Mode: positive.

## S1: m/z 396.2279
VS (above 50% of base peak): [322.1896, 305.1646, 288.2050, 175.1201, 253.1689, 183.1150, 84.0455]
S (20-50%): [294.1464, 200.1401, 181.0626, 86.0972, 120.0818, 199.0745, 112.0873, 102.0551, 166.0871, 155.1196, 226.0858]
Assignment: Neutral losses: C3H9NO2 to 305.1646. Fragments with one fitting formula: 155.1196 C8H15N2O+, 120.0818 C8H10N+, 102.0551 C4H8NO2+, 86.0972 C5H12N+, 84.0455 C4H6NO+. Observed at 216 s.

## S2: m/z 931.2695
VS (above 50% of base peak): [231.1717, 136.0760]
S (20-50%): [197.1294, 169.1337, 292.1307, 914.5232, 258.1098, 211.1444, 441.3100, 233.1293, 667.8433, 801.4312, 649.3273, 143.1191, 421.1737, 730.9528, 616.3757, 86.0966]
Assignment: Fragments with one fitting formula: 143.1191 C7H15N2O+, 86.0966 C5H12N+. Observed at 316 s.

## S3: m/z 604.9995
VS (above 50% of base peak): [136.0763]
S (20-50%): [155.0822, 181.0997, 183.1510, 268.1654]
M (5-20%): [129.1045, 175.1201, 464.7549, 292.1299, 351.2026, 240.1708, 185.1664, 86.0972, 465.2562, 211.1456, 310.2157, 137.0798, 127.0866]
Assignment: Fragments with one fitting formula: 86.0972 C5H12N+. Observed at 227 s.

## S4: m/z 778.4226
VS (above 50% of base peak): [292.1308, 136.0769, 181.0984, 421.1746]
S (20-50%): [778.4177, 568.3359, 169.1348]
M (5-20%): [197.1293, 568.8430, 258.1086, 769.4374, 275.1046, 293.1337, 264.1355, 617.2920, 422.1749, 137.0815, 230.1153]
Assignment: Fragments with one fitting formula: 169.1348 C9H17N2O+, 136.0769 C8H10NO+. Observed at 231 s.

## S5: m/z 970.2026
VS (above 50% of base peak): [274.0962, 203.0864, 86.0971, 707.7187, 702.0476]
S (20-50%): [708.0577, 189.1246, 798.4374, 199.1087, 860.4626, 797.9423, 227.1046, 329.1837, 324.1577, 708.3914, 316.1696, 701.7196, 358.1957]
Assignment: Fragments with one fitting formula: 86.0971 C5H12N+. Observed at 258 s.

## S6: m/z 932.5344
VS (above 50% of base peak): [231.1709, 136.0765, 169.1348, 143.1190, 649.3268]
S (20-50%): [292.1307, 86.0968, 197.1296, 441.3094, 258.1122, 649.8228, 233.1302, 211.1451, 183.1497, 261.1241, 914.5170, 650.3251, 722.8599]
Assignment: Fragments with one fitting formula: 169.1348 C9H17N2O+, 143.1190 C7H15N2O+, 86.0968 C5H12N+. Observed at 317 s.

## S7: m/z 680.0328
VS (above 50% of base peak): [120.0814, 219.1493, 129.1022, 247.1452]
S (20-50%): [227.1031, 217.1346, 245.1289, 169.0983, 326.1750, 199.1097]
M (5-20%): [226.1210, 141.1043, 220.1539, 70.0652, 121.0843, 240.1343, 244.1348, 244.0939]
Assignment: Fragments with one fitting formula: 120.0814 C8H10N+, 70.0652 C4H8N+. Observed at 247 s.

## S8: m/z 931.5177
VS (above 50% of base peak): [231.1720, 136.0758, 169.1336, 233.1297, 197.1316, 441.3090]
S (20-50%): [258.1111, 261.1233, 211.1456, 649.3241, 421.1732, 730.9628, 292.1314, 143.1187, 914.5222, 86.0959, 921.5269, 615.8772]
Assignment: Fragments with one fitting formula: 86.0959 C5H12N+. Observed at 317 s.

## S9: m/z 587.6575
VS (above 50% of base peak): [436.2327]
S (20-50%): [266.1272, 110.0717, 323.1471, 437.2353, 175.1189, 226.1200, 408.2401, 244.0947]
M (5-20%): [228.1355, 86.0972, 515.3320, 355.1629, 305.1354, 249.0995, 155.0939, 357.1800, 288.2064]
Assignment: Fragments with one fitting formula: 86.0972 C5H12N+. Observed at 224 s.

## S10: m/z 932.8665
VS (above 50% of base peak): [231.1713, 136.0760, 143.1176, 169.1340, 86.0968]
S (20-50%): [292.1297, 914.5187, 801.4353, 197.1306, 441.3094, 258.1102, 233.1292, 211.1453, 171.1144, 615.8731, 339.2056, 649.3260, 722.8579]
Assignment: Tentative composition C59H114NO6+. Some main peaks are unassigned, so the spectrum may be mixed. Observed at 316 s.

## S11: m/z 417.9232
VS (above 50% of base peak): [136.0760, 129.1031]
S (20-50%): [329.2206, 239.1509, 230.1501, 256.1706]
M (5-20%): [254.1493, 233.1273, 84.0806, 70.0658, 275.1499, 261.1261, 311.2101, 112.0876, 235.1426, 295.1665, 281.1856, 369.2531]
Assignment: Fragments with one fitting formula: 84.0806 C5H10N+, 70.0658 C4H8N+. Observed at 231 s.

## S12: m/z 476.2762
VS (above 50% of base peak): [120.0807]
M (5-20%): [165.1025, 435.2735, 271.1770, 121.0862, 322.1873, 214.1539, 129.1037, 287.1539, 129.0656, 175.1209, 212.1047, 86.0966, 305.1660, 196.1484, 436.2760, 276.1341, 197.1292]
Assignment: Fragments with one fitting formula: 129.1037 C6H13N2O+, 120.0807 C8H10N+, 86.0966 C5H12N+. Observed at 234 s.

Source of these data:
Organism or sample type: Mus musculus
Instrument: impact
Preparation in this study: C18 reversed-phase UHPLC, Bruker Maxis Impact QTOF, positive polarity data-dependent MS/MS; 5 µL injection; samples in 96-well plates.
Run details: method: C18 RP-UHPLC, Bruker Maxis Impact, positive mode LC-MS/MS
Tags: GNPS, Metabolomics, mus musculus
